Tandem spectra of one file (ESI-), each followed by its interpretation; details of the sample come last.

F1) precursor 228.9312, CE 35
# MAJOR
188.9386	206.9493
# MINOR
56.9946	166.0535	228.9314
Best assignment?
Reads as inorganic or metal-containing ion. Confidence 0.80. It comes off at 2.7 min.

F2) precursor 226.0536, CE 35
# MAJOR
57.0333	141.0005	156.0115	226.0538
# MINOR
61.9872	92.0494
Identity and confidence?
Composition C10H12NO3S-; not identified further. It comes off at 2.8 min.

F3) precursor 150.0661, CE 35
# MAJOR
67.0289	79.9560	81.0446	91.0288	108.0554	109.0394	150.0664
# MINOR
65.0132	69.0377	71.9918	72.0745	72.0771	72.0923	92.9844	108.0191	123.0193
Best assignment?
Mass differences fit C2H2O to 108.0554, C3H6 to 108.0191. No confident formula. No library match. It comes off at 2.8 min.

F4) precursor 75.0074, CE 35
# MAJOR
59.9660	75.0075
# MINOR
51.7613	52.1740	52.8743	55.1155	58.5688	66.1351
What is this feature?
Reads as inorganic or metal-containing ion. A better scan would help confirm this. Confidence 0.78. It comes off at 2.9 min.

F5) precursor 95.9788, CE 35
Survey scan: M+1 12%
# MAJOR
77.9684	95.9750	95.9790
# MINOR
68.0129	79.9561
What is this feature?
Reads as inorganic or metal-containing ion. Confidence 0.80. It comes off at 2.9 min.

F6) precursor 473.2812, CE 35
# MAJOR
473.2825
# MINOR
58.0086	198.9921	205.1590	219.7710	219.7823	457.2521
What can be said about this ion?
Tentative composition C28H42O4P-. A better scan would help confirm this. It comes off at 3.0 min.

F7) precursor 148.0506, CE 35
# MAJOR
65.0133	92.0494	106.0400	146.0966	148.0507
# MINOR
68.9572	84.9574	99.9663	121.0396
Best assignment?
Mass differences fit C2H2O to 106.0400. No confident formula. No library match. The spectrum may be mixed. It comes off at 3.0 min.

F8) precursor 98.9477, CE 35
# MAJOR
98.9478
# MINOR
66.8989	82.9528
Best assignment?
Reads as inorganic or metal-containing ion. A better scan would help confirm this. Confidence 0.78. It comes off at 3.0 min.

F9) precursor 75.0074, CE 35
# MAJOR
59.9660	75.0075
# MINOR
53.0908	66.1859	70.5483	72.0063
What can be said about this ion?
Reads as inorganic or metal-containing ion. A better scan would help confirm this. Confidence 0.78. It comes off at 3.1 min.

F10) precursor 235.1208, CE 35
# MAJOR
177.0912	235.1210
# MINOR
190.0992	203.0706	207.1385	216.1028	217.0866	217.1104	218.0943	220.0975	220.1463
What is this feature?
Mass differences fit NH3 to 218.0943, H2O to 217.1104. No confident formula. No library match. It comes off at 3.1 min.

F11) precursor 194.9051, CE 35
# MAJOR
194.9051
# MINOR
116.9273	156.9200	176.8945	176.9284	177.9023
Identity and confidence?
Reads as inorganic or metal-containing ion. Confidence 0.80. It comes off at 3.1 min.

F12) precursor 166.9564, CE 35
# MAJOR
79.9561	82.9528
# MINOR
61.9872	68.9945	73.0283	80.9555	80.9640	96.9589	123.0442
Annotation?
Reads as inorganic or metal-containing ion. Confidence 0.80. It comes off at 3.2 min.

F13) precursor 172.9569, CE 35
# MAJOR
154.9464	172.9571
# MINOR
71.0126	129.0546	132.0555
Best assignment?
Mass differences fit H2O to 154.9464. Ranked ion formulas (unconfirmed): C7H3Cl2O- (25% of fragment height). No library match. It comes off at 3.2 min.

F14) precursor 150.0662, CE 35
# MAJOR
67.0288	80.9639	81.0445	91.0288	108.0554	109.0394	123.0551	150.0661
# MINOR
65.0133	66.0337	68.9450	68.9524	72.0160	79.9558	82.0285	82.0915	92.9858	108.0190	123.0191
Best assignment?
Mass differences fit HCN to 123.0551, C2H2O to 108.0554, C3H6 to 108.0190. No confident formula. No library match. It comes off at 3.2 min.

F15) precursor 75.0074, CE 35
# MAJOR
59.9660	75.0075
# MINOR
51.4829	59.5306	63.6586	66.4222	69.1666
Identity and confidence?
Reads as inorganic or metal-containing ion. A better scan would help confirm this. Confidence 0.78. It comes off at 3.3 min.

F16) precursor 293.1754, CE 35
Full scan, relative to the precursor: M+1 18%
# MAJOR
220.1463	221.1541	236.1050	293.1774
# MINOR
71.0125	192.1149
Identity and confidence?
Composition C17H25O4-; not identified further. A better scan would help confirm this. It comes off at 3.4 min.

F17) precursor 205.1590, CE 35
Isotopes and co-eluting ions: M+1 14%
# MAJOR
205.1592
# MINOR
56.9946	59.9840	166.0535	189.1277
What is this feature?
Tentative composition C14H21O-. Possibly formed in the source. It comes off at 3.4 min.

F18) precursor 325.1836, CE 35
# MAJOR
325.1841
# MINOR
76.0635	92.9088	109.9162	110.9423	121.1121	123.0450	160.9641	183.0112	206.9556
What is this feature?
Ion C18H29O3S-, likely [M-H]- of C18H30O3S; structure open. It comes off at 3.4 min.

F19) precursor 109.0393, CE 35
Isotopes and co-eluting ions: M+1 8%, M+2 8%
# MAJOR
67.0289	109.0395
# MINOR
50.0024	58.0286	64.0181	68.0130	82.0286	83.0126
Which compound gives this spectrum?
Mass differences fit HCN to 82.0286, C2H2O to 67.0289. No confident formula. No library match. It comes off at 3.4 min.

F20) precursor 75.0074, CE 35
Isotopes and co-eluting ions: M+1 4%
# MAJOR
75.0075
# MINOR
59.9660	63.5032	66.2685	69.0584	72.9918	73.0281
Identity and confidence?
Reads as inorganic or metal-containing ion. A better scan would help confirm this. Confidence 0.78. It comes off at 3.5 min.

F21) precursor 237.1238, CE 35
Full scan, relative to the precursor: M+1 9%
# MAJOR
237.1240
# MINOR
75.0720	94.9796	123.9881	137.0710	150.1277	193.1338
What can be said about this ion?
Tentative composition C12H17N2O3-. A better scan would help confirm this. It comes off at 3.5 min.

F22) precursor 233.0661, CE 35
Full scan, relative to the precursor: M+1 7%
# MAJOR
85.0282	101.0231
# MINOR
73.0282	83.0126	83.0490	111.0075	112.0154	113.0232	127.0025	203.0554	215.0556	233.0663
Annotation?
Tentative composition C9H13O7-. It comes off at 3.5 min.

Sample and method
Instrument: Q Exactive
Method: HILIC negative mode DDA
Run type: blank
Dataset: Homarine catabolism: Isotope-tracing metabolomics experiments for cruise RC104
